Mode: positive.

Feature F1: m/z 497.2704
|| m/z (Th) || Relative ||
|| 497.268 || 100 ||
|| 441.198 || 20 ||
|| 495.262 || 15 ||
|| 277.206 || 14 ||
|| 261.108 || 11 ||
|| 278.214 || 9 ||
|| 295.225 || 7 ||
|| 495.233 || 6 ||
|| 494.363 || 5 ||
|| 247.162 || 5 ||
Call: No confident match or formula. RT = 442 s

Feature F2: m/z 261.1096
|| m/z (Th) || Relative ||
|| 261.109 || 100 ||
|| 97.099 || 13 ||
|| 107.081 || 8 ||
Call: Best ion formula, uncertain: C13H18NaO4+. Another ion of the same compound would help confirm this. RT = 446 s

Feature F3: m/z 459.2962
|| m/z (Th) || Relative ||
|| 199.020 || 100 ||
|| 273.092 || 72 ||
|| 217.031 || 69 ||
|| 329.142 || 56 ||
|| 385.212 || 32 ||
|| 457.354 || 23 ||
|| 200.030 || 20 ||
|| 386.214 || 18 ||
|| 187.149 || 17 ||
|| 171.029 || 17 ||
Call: The ion is C24H43O8+. This scan alone may not settle the call. RT = 446 s

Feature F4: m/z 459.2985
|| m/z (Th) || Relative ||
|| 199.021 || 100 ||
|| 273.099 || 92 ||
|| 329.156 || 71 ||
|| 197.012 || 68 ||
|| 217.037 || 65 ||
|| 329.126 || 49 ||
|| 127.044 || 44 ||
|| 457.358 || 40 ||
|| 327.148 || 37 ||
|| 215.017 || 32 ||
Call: The ion is C24H43O8+. This scan alone may not settle the call. Much of the strong signal is not assigned to this ion. RT = 448 s

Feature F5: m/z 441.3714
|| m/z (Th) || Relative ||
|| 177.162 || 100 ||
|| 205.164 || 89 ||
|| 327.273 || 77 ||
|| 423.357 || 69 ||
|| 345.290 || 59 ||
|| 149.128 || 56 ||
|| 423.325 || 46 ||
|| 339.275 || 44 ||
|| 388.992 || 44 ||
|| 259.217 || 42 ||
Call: Best ion formula, uncertain: C30H49O2+. Much of the strong signal is not assigned to this ion. RT = 449 s

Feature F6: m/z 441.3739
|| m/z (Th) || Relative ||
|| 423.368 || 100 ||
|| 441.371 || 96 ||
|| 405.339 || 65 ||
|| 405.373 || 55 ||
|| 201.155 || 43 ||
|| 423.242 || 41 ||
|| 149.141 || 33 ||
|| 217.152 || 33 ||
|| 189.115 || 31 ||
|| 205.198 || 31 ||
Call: Best ion formula, uncertain: C30H49O2+. This scan alone may not settle the call. Much of the strong signal is not assigned to this ion. RT = 451 s

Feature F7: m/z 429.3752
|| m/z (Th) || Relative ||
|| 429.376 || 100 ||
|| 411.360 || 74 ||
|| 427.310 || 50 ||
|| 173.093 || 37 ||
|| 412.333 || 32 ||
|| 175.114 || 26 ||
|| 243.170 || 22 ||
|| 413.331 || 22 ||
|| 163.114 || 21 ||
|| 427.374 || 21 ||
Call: Best ion formula, uncertain: C29H49O2+. This scan alone may not settle the call. Much of the strong signal is not assigned to this ion. RT = 451 s

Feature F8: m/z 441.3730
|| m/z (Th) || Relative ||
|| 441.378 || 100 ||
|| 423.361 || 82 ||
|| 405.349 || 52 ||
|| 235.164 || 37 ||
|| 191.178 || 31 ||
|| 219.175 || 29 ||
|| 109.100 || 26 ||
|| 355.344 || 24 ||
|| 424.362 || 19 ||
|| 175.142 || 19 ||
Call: The ion is C30H49O2+. RT = 452 s

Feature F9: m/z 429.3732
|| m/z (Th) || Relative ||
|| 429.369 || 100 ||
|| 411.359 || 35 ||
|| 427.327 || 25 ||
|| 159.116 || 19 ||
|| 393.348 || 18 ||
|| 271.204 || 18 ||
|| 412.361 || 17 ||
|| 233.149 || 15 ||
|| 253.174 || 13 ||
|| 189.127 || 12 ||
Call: Best ion formula, uncertain: C29H49O2+. RT = 452 s

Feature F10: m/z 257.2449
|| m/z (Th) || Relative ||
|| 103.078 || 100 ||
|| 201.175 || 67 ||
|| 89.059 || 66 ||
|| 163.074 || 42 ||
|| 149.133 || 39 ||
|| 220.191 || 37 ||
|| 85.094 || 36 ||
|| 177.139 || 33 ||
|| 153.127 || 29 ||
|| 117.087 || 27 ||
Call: The ion is C16H33O2+. This scan alone may not settle the call. RT = 453 s

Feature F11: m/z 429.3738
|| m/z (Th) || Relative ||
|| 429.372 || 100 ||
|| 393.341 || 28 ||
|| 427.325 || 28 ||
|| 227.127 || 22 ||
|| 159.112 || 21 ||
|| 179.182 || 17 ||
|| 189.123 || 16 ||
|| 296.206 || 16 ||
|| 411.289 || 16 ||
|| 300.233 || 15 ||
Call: Best ion formula, uncertain: C29H49O2+. This scan alone may not settle the call. Much of the strong signal is not assigned to this ion. RT = 453 s

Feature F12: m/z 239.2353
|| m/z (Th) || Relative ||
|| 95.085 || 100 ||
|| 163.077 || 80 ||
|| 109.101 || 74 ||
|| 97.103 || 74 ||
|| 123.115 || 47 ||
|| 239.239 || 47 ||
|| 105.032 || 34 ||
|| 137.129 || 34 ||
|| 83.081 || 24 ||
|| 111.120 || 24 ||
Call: The ion is C16H31O+. This scan alone may not settle the call. RT = 456 s

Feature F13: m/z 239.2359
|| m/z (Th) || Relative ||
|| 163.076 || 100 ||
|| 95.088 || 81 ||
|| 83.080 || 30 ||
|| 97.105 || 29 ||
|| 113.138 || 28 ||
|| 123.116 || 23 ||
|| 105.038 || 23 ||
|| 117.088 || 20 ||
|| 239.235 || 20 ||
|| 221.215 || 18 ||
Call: The ion is C16H31O+. This scan alone may not settle the call. Much of the strong signal is not assigned to this ion. RT = 457 s

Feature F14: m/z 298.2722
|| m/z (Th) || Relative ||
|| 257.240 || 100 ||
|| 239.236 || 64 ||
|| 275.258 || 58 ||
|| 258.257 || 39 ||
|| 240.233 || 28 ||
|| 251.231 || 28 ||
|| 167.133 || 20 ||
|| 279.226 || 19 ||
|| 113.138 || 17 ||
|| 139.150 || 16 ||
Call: Best ion formula, uncertain: C18H36NO2+. Much of the strong signal is not assigned to this ion. RT = 459 s

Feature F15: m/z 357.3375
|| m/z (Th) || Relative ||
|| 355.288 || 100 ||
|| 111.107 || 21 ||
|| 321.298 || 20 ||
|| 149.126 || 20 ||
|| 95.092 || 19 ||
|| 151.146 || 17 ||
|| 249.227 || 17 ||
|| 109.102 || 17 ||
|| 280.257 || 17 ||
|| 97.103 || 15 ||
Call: Best ion formula, uncertain: C22H45O3+. This scan alone may not settle the call. Much of the strong signal is not assigned to this ion. RT = 459 s

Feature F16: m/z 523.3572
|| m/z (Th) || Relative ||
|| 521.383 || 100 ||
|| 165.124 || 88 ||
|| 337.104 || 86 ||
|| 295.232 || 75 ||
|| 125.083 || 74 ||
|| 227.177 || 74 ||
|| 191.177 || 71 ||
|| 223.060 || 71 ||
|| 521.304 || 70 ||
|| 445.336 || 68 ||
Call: The ion is C28H52NaO7+. Another ion of the same compound would help confirm this. RT = 467 s

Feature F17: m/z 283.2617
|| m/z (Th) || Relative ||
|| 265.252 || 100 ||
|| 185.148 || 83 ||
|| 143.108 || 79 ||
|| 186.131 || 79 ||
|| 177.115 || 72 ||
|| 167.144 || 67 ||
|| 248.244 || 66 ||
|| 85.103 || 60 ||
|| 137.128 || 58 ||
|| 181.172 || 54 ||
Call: Likely formula C18H34O2 ([M+H]+, ion C18H35O2+). Much of the strong signal is not assigned to this ion. RT = 468 s

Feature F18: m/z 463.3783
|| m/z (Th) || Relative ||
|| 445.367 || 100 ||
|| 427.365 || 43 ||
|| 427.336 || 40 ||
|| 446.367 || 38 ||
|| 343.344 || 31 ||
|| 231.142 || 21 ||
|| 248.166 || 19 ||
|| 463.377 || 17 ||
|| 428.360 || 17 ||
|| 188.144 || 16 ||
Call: Best ion formula, uncertain: C29H51O4+. Much of the strong signal is not assigned to this ion. RT = 469 s

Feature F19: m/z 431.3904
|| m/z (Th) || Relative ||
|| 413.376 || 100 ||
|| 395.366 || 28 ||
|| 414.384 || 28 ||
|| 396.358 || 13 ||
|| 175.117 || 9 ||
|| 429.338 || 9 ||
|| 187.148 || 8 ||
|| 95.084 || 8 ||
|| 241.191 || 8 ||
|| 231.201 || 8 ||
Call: Best ion formula, uncertain: C29H51O2+. This scan alone may not settle the call. Confidence 0.80. RT = 471 s

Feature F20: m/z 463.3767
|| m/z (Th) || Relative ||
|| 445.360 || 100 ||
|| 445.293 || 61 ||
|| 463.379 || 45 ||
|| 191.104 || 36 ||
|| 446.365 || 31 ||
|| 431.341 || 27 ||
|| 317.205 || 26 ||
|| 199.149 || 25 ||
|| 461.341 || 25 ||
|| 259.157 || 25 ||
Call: Best ion formula, uncertain: C29H51O4+. This scan alone may not settle the call. Much of the strong signal is not assigned to this ion. RT = 471 s

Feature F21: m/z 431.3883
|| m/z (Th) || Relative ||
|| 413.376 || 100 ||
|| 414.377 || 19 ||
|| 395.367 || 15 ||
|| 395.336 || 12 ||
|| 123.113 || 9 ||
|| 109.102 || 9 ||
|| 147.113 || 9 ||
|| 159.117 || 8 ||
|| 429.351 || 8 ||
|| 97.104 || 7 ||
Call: Best ion formula, uncertain: C29H51O2+. Confidence 0.79. RT = 472 s

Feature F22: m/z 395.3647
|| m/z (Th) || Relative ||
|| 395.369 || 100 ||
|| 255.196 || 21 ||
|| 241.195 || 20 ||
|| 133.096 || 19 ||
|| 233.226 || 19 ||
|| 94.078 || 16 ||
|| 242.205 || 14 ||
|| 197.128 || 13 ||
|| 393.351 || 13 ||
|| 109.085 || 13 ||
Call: The ion is C29H47+. Another ion of the same compound would help confirm this. RT = 473 s

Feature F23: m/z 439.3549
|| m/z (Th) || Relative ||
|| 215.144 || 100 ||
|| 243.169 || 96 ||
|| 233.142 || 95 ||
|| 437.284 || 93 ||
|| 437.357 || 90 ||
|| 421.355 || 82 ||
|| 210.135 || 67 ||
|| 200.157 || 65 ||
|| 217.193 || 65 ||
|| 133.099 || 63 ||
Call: Best ion formula, uncertain: C30H47O2+. This scan alone may not settle the call. Much of the strong signal is not assigned to this ion. RT = 474 s

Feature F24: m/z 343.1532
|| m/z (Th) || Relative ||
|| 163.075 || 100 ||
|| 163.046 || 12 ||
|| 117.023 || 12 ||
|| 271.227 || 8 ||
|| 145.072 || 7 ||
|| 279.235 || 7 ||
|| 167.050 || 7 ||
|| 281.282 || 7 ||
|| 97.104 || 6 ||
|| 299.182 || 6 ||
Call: [M+H]+ of C20H22O5; best candidate, uncertain: Di(propylene glycol) dibenzoate, CC(COCC(C)OC(=O)c1ccccc1)OC(=O)c1ccccc1. This scan alone may not settle the call. Confidence 0.57. RT = 478 s.
Possible structures for C20H22O5 [M+H]+ (probability): Di(propylene glycol) dibenzoate, CC(COCC(C)OC(=O)c1ccccc1)OC(=O)c1ccccc1: 57% | 2-(2-benzoyloxypropoxy)propyl benzoate, CC(COC(=O)c1ccccc1)OCC(C)OC(=O)c1ccccc1: 10% | 3-(3-benzoyloxypropoxy)propyl benzoate, O=C(OCCCOCCCOC(=O)c1ccccc1)c1ccccc1: 9% | 2-(1-benzoyloxypropan-2-yloxy)propyl benzoate, CC(COC(=O)c1ccccc1)OC(C)COC(=O)c1ccccc1: 8% | none of these: 16%

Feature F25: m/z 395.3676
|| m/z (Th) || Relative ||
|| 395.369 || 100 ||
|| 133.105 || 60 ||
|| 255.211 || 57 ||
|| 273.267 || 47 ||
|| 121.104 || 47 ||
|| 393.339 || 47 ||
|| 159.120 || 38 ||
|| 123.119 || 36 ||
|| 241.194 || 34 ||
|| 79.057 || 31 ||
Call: Unassigned. RT = 481 s

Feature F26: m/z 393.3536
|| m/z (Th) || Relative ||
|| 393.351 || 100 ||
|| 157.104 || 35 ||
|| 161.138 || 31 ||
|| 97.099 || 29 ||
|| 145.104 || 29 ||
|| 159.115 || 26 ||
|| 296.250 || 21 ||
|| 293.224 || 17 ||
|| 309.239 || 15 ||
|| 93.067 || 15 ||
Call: Unassigned. RT = 482 s

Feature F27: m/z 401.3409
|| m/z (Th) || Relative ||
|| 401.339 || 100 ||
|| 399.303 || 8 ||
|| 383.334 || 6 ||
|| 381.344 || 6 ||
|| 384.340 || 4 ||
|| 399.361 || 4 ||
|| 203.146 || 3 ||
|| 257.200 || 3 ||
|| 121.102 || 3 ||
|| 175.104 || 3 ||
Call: Best ion formula, uncertain: C27H45O2+. RT = 487 s

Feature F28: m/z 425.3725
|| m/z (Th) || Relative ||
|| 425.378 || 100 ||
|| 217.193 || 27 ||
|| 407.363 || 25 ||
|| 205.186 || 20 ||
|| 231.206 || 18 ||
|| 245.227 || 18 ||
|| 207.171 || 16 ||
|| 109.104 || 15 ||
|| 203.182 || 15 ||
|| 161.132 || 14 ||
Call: The ion is C30H49O+. This scan alone may not settle the call. RT = 488 s

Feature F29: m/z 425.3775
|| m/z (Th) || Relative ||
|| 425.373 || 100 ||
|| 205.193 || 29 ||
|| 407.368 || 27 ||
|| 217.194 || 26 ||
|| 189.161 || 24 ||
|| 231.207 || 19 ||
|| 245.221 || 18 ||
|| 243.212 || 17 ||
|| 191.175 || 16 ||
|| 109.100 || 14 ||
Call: The ion is C30H49O+. RT = 489 s

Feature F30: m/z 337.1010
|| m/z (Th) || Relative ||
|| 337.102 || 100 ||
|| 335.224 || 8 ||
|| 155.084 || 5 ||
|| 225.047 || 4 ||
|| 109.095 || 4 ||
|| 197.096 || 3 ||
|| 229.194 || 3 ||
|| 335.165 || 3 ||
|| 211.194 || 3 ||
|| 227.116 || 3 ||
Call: The ion is C18H18NaO5+. Another ion of the same compound would help confirm this. RT = 489 s

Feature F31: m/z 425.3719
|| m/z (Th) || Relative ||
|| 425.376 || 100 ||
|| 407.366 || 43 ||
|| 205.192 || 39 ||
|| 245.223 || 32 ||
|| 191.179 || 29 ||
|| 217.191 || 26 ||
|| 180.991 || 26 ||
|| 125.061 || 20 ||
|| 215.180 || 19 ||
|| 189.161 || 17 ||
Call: The ion is C30H49O+. This scan alone may not settle the call. RT = 491 s

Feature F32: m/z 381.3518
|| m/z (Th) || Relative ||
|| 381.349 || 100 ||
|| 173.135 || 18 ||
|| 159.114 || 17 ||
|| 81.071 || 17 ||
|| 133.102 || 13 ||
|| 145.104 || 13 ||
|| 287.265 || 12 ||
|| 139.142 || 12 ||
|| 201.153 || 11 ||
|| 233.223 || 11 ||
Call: Best ion formula, uncertain: C28H45+. This scan alone may not settle the call. RT = 492 s

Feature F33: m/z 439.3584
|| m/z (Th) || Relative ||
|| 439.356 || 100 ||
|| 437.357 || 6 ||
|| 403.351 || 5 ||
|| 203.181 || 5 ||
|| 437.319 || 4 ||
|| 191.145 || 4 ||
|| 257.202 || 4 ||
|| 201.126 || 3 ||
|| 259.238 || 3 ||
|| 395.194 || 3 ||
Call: Best ion formula, uncertain: C30H47O2+. This scan alone may not settle the call. RT = 493 s

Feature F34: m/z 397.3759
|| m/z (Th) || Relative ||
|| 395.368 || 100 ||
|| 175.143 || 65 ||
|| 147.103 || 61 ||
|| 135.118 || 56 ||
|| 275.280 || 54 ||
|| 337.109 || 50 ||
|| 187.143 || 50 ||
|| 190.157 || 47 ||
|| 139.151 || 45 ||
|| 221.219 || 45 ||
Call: Ranked ion formulas (unconfirmed): C24H49N2O2+ 0.11. Low-mass fragments fit 135.118 C10H15+. RT = 494 s

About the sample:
Source given for the study: environmental samples
Acquired on: maXis
Study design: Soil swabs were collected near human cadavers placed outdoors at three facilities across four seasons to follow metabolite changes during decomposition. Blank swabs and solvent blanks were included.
Run details: material: soil swab near human cadaver; setting: temperate forest facility; method: reverse phase C18, positive ESI, maXis II; treatment: cadaver decomposition
Title: Postmortem interval prediction using metabolomics - Soil samples during body decomposition
